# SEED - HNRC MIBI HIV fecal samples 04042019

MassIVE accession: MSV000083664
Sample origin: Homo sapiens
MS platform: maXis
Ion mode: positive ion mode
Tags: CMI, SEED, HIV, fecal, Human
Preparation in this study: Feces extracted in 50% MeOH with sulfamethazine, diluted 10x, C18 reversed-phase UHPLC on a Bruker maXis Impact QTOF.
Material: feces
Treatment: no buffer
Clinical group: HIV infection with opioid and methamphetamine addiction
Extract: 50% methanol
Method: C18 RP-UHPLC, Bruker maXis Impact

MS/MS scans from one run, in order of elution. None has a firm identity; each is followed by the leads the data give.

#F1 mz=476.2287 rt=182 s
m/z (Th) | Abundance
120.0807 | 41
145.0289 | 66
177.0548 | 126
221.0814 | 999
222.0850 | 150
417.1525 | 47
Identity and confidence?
Best ion formula, uncertain: C25H34NO8+. Confidence 0.62.
Peaks:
120.0807 C8H10N+
145.0289 C9H5O2+
177.0548 C10H9O3+
221.0814 C12H13O4+

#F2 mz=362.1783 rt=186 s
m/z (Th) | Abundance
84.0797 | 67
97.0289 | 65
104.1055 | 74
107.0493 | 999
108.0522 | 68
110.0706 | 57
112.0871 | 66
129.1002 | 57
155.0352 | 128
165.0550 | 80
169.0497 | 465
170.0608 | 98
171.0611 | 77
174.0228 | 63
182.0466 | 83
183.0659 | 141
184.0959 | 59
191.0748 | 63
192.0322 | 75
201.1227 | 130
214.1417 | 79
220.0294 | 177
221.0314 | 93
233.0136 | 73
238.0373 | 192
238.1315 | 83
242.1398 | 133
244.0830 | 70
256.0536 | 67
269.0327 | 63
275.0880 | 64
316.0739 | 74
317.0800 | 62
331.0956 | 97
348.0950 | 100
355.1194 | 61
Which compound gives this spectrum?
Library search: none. No confident formula. By mass alone: 112.0871 C5H10N3+, 107.0493 C7H7O+, 97.0289 C5H5O2+.

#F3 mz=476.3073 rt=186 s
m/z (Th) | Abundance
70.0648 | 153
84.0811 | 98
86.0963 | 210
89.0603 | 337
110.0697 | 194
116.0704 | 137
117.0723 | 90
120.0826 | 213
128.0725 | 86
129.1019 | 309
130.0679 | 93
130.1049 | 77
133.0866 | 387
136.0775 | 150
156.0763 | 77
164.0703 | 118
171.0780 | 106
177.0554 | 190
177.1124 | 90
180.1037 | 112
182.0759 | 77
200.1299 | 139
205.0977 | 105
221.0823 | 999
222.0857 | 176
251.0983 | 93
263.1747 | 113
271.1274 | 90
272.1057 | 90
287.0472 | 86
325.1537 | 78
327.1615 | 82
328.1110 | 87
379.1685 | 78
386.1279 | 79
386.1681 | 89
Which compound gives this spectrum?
Best ion formula, uncertain: C20H46NO11+. A better scan would help confirm this. Confidence 0.89.
Peaks:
89.0603 C4H9O2+
133.0866 C6H13O3+
164.0703 C9H10NO2+
177.0554 C10H9O3+
177.1124 C8H17O4+
221.0823 C12H13O4+

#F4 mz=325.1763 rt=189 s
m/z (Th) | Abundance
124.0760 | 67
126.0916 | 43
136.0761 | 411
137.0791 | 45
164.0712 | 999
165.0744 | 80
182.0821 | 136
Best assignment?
Best ion formula, uncertain: C16H25N2O5+. The call may need more than this one scan. Confidence 0.65.
Peaks:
124.0760 C7H10NO+
126.0916 C7H12NO+
136.0761 C8H10NO+
164.0712 C9H10NO2+
182.0821 C9H12NO3+

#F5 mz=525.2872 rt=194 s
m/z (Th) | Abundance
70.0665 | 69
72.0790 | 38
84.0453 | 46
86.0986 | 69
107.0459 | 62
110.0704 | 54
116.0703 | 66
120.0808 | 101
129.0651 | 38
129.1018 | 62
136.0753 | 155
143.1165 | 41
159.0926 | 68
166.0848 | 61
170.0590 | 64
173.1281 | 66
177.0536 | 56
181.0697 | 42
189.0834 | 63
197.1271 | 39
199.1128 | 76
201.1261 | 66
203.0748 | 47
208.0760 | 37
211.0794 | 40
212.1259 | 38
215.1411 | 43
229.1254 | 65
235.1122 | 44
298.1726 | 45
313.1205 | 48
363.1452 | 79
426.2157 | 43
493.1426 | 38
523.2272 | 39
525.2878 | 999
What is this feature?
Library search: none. No confident formula. By mass alone: 159.0926 C10H11N2+, 120.0808 C8H10N+. Commonly read as 159.0926 (tryptophan immonium), 120.0808 (phenylalanine immonium), though other structures fit.

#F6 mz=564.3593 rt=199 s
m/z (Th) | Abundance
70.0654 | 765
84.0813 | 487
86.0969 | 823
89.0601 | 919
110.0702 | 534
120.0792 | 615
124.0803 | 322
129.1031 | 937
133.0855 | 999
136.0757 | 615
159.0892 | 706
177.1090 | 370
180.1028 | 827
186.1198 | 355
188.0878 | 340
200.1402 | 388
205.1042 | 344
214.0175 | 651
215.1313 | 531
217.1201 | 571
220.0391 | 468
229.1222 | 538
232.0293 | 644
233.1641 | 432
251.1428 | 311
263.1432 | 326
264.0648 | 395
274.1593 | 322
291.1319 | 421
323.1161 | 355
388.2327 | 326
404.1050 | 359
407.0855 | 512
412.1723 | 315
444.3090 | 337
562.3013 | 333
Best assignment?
The ion is C24H54NO13+. A better scan would help confirm this.

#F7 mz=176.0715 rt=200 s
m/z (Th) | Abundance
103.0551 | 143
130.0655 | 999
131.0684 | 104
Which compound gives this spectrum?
Likely Indole-3-acetic acid, O=C(O)Cc1c[nH]c2ccccc12 (C10H9NO2, [M+H]+). Class: Indoles and derivatives. Confidence 0.71.
Peaks:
103.0551 C8H7+
130.0655 C9H8N+ indolylmethyl (quinolinium)
Ranked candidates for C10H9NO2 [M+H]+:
Indole-3-acetic acid, O=C(O)Cc1c[nH]c2ccccc12, p=0.71
none of these, p=0.29

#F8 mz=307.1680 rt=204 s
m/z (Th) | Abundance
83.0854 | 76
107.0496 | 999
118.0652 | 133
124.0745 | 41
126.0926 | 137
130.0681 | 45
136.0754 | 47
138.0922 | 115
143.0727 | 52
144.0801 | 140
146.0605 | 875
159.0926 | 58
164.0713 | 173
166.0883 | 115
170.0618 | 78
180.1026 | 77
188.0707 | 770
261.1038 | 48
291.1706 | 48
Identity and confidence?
The ion is C19H24NaO2+. Another ion of the same compound would help confirm this. Much of the strong signal is not assigned to this ion.

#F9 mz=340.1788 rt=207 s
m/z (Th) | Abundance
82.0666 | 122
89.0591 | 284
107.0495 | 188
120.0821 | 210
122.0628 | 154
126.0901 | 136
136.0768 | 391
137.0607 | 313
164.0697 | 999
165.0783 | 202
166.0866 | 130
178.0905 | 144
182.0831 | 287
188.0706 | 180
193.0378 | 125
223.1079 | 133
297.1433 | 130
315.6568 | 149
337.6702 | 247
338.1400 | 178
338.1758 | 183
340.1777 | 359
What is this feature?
Best ion formula, uncertain: C14H30NO6S+. A better scan would help confirm this.

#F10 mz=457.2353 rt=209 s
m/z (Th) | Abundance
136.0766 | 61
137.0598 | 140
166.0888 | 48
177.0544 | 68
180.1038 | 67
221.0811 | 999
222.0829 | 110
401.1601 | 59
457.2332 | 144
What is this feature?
Best ion formula, uncertain: C25H33N2O6+. Confidence 0.55.
Peaks:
136.0766 C8H10NO+
137.0598 C8H9O2+
177.0544 C10H9O3+
221.0811 C12H13O4+
457.2332 precursor
Ranked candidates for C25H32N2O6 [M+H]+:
COc1cc(C=CC(=O)N2CCN(CC(O)COc3ccccc3)CC2)cc(OC)c1OC, p=0.40
none of these, p=0.60

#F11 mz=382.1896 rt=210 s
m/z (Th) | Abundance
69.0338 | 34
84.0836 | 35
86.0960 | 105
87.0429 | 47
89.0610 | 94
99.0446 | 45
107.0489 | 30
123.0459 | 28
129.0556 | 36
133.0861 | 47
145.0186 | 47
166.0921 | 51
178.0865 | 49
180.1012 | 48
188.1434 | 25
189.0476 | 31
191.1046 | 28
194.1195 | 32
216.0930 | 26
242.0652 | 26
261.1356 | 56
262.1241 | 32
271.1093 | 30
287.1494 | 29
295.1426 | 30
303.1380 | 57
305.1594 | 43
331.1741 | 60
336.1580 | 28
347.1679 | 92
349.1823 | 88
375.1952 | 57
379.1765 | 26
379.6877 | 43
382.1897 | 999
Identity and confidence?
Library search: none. No confident formula. By mass alone: 133.0861 C6H13O3+, 99.0446 C5H7O2+, 69.0338 C4H5O+. Commonly read as 133.0861 (polyethylene glycol unit), though other structures fit.

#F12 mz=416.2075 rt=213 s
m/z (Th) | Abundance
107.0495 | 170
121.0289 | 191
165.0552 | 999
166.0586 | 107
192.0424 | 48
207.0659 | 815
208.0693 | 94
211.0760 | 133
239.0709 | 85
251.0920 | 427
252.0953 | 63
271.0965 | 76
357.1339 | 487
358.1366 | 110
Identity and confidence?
Best ion formula, uncertain: C23H30NO6+. Confidence 0.55.
Peaks:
107.0495 C7H7O+
121.0289 C7H5O2+
165.0552 C9H9O3+
207.0659 C11H11O4+
211.0760 C14H11O2+
239.0709 C15H11O3+
251.0920 C13H15O5+
271.0965 C16H15O4+
357.1339 C20H21O6+

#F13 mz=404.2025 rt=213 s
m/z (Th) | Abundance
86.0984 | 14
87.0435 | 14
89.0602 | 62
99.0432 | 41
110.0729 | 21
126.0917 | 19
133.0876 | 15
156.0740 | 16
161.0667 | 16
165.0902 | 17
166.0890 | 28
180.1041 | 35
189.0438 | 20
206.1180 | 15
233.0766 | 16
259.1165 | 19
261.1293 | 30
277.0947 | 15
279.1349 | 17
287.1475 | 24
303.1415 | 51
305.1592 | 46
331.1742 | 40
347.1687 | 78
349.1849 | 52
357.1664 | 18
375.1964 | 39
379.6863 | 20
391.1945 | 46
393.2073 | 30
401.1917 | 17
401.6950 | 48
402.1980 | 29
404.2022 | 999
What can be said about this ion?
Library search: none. No confident formula. By mass alone: 126.0917 C7H12NO+, 89.0602 C4H9O2+. Commonly read as 89.0602 (polyethylene glycol unit), though other structures fit.

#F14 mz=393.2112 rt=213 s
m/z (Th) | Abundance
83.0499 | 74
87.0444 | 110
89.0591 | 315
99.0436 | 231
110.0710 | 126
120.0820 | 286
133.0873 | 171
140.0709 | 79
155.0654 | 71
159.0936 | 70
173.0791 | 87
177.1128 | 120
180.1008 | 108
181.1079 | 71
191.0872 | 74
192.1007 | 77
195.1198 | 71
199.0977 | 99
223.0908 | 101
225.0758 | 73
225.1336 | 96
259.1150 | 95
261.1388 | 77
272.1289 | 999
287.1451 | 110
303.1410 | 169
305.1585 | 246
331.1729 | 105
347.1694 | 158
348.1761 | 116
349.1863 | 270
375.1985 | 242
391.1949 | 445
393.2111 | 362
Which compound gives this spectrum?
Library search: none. No confident formula. Precursor loses C2H6O to 347.1694. By mass alone: 140.0709 C7H10NO2+, 87.0444 C4H7O2+, 83.0499 C5H7O+.

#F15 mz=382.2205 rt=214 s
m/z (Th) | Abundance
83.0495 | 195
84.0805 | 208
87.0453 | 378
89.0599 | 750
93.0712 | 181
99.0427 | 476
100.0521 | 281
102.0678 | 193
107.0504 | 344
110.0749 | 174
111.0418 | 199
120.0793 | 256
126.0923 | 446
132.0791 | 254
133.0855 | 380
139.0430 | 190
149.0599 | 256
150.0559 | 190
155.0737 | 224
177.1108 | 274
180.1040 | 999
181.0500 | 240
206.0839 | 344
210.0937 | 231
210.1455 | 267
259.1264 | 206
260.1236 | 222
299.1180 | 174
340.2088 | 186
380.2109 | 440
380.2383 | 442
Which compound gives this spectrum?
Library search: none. No confident formula. Precursor loses C2H2O to 340.2088. By mass alone: 89.0599 C4H9O2+, 83.0495 C5H7O+. Commonly read as 89.0599 (polyethylene glycol unit), though other structures fit.

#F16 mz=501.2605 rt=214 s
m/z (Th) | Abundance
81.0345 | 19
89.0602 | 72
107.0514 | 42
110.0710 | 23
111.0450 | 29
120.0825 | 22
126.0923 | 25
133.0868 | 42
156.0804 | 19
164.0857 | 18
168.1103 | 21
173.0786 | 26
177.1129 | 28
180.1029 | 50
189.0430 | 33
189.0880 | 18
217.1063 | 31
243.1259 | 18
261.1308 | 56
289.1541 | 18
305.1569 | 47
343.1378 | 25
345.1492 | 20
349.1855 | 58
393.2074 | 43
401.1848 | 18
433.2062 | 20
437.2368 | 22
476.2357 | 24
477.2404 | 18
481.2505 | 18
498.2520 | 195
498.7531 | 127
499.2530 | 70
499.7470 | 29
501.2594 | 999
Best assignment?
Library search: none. No confident formula. By mass alone: 133.0868 C6H13O3+, 126.0923 C7H12NO+, 89.0602 C4H9O2+. Commonly read as 133.0868 (polyethylene glycol unit), 89.0602 (polyethylene glycol unit), though other structures fit.
